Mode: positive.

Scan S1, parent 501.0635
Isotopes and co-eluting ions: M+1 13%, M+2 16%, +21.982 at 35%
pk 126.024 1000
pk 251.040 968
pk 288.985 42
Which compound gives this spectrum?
Formula candidates: C15H23N2O13P2+ (score 0.11, explains 85%). Observed at 277 s.

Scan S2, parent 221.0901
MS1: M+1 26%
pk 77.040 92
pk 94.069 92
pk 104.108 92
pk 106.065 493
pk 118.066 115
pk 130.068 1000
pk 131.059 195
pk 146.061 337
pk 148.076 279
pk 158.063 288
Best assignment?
Precursor loses C2H5NO2 to 146.061. Observed at 276 s.

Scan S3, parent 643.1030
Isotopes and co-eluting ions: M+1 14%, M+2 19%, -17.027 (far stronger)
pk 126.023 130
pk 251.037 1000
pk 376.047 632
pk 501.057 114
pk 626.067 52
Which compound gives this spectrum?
Formula candidates: C26H28O17P+ (score 0.40, explains 100%); C20H29N4O16P2+ (score 0.26, explains 100%). Observed at 279 s.

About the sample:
Organism: Haliotis discus hannai
MS platform: ABI Sciex 5600 TripleTOF
Method: positive ion mode, HILIC
Treatment: 31 °C acute heat for 3 hours
Acclimation: 30 °C for 62 days
Material: hepatopancreas
Sample metadata: chromatography: HILIC; Acquity UPLC BEH Amide (100 x 2.1mm, 1.7µm); heat exposure: group H exposure to 31°C for 3hours
Title: Metabolomics Adaptation of Juvenile Pacific Abalone Haliotis discus hannai to Heat Stress
